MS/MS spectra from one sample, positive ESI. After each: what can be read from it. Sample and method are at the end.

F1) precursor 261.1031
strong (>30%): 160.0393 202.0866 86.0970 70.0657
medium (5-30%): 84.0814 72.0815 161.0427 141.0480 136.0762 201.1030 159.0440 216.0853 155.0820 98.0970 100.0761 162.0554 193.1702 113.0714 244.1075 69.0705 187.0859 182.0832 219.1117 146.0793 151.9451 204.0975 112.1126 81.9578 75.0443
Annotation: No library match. No formula scored well. Small ions: 155.0820 C7H11N2O2+, 136.0762 C8H10NO+, 113.0714 C5H9N2O+, 112.1126 C7H14N+, 100.0761 C5H10NO+, 98.0970 C6H12N+, 86.0970 C5H12N+, 84.0814 C5H10N+, 72.0815 C4H10N+, 70.0657 C4H8N+, 69.0705 C5H9+. RT 416 s.

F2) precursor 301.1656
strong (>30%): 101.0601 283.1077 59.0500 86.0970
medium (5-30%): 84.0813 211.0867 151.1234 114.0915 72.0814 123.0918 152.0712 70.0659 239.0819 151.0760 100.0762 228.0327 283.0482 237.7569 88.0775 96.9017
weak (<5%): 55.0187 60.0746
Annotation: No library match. No formula scored well. Small ions: 152.0712 C8H10NO2+, 151.1234 C9H15N2+, 151.0760 C9H11O2+, 123.0918 C7H11N2+, 114.0915 C6H12NO+, 101.0601 C5H9O2+, 100.0762 C5H10NO+, 86.0970 C5H12N+, 84.0813 C5H10N+, 72.0814 C4H10N+, 70.0659 C4H8N+. RT 416 s.

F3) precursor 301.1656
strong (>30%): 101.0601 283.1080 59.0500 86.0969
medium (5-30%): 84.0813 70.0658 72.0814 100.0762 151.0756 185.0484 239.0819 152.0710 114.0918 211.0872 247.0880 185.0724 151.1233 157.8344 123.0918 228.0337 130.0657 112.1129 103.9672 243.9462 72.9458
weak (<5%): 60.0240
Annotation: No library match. No formula scored well. Small ions: 152.0710 C8H10NO2+, 151.1233 C9H15N2+, 130.0657 C9H8N+, 123.0918 C7H11N2+, 114.0918 C6H12NO+, 112.1129 C7H14N+, 101.0601 C5H9O2+, 100.0762 C5H10NO+, 86.0969 C5H12N+, 84.0813 C5H10N+, 72.0814 C4H10N+, 70.0658 C4H8N+. RT 416 s.

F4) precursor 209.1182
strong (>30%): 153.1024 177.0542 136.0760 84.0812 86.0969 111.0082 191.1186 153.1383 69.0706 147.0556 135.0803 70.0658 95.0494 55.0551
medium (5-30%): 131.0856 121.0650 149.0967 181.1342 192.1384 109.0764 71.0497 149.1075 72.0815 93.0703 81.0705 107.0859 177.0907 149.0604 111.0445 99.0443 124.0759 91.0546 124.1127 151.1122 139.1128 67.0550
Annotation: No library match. No formula scored well. Neutral losses: C2H4O2 to 149.0967. Small ions: 151.1122 C10H15O+, 149.0967 C10H13O+, 131.0856 C10H11+, 121.0650 C8H9O+, 111.0445 C6H7O2+, 111.0082 C5H3O3+, 107.0859 C8H11+, 99.0443 C5H7O2+, 95.0494 C6H7O+, 93.0703 C7H9+, 91.0546 C7H7+, 86.0969 C5H12N+, 84.0812 C5H10N+, 81.0705 C6H9+, 72.0815 C4H10N+, 71.0497 C4H7O+, 70.0658 C4H8N+, 69.0706 C5H9+, 67.0550 C5H7+. RT 419 s.

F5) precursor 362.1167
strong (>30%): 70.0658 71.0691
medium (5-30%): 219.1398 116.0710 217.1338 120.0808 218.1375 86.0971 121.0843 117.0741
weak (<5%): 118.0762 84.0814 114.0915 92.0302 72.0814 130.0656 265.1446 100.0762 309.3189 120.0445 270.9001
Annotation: Ion C17H20N3O4S+, likely [M+H]+ of C17H19N3O4S; structure open. This scan alone may not settle the call. Estimated probability 0.72. RT 420 s.
Annotated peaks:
m/z 217.1338 C13H17N2O+
m/z 120.0808 C8H10N+
m/z 116.0710 C5H10NO2+
m/z 114.0915 C6H12NO+
m/z 86.0971 C5H12N+
m/z 84.0814 C5H10N+
m/z 70.0658 C4H8N+

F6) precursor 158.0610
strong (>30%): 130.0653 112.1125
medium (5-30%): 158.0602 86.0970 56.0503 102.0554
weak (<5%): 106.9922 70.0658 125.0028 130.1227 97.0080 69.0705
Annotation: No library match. No formula scored well. Neutral losses: CO to 130.0653. Small ions: 130.0653 C9H8N+. RT 422 s.

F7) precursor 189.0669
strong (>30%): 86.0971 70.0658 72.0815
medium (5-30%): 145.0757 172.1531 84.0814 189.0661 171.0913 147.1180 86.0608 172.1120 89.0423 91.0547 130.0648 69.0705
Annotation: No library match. No formula scored well. Small ions: 91.0547 C7H7+, 69.0705 C5H9+. RT 422 s.

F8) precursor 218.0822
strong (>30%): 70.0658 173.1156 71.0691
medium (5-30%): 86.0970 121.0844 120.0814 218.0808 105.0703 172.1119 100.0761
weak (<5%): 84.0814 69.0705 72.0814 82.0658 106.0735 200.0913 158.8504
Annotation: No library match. No formula scored well. Small ions: 120.0814 C8H10N+, 105.0703 C8H9+, 70.0658 C4H8N+. RT 423 s.

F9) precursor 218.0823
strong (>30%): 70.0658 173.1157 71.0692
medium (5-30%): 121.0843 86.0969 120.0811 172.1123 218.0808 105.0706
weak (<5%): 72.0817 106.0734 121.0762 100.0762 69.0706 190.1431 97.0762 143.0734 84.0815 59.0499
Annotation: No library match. No formula scored well. Small ions: 120.0811 C8H10N+, 105.0706 C8H9+, 70.0658 C4H8N+. RT 423 s.

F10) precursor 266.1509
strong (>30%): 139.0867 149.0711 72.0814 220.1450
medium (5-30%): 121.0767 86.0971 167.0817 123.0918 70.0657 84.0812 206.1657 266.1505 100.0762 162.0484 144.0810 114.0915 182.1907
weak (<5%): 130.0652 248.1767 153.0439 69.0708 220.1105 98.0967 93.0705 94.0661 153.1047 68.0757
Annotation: Ion C13H20N3O3+, likely [M+H]+ of C13H19N3O3; structure open. Likely class: Carboxylic acids and derivatives. Estimated probability 0.74. RT 423 s.
Annotated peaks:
m/z 266.1505 precursor
m/z 220.1450 C12H18N3O+
m/z 167.0817 C8H11N2O2+
m/z 149.0711 C8H9N2O+
m/z 144.0810 C10H10N+
m/z 139.0867 C7H11N2O+
m/z 130.0652 C9H8N+
m/z 123.0918 C7H11N2+
m/z 121.0767 C7H9N2+
m/z 114.0915 C6H12NO+
m/z 100.0762 C5H10NO+
m/z 86.0971 C5H12N+
m/z 84.0812 C5H10N+
m/z 72.0814 C4H10N+
m/z 70.0657 C4H8N+

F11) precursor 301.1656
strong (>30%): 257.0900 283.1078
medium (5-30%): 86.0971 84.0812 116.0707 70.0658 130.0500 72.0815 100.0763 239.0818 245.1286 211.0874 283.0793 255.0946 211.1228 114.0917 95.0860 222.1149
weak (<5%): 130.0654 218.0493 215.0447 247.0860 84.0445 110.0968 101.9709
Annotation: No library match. No formula scored well. Small ions: 116.0707 C5H10NO2+, 114.0917 C6H12NO+, 100.0763 C5H10NO+, 95.0860 C7H11+, 86.0971 C5H12N+, 84.0812 C5H10N+, 72.0815 C4H10N+, 70.0658 C4H8N+. RT 423 s.

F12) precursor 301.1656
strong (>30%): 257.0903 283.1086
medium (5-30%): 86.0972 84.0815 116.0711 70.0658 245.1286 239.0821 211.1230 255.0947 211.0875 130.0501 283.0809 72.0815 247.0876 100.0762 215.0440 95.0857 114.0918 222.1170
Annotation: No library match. No formula scored well. Small ions: 116.0711 C5H10NO2+, 114.0918 C6H12NO+, 100.0762 C5H10NO+, 95.0857 C7H11+, 86.0972 C5H12N+, 84.0815 C5H10N+, 72.0815 C4H10N+, 70.0658 C4H8N+. RT 423 s.

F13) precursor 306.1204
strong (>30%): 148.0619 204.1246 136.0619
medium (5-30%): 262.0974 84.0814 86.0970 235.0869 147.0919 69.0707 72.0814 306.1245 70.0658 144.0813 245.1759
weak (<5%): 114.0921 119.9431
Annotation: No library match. Formula candidates: C13H16N5O4+ 0.20. Small ions: 148.0619 C6H6N5+, 147.0919 C9H11N2+, 144.0813 C10H10N+, 136.0619 C5H6N5+, 86.0970 C5H12N+, 84.0814 C5H10N+, 72.0814 C4H10N+, 70.0658 C4H8N+. RT 423 s.

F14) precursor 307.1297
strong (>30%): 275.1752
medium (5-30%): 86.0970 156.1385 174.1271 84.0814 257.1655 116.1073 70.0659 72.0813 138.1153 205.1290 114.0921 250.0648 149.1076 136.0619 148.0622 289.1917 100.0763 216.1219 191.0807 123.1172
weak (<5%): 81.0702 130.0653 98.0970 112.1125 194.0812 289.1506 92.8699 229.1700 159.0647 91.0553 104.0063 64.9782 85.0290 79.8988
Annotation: Ion formula C15H19N2O5+; adduct and structure open. This scan alone may not settle the call. RT 424 s.

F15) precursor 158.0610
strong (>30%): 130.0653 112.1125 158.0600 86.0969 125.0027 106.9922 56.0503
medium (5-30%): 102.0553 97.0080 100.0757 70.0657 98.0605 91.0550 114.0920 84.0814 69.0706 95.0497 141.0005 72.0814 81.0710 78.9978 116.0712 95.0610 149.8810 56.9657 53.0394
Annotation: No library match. No formula scored well. Neutral losses: CO to 130.0653. Small ions: 130.0653 C9H8N+, 95.0610 C5H7N2+, 91.0550 C7H7+, 84.0814 C5H10N+. RT 425 s.

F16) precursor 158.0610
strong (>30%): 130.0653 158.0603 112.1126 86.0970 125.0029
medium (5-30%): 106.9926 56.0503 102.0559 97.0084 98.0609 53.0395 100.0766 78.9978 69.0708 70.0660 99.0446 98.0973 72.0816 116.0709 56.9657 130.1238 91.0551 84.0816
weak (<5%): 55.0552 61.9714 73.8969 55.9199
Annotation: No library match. No formula scored well. Neutral losses: CO to 130.0653. Small ions: 130.0653 C9H8N+, 91.0551 C7H7+, 84.0816 C5H10N+. RT 425 s.

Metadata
Organism or sample type: Caenorhabditis elegans
Mass spectrometer: Q Exactive HF
Sample: material: spent medium (exo-metabolome); method: MS2 acquisition: prm; genotype: wild type (N2)
Project: Modular metabolite assembly in C. elegans depends on carboxylesterases and formation of lysosome-related organelles
MassIVE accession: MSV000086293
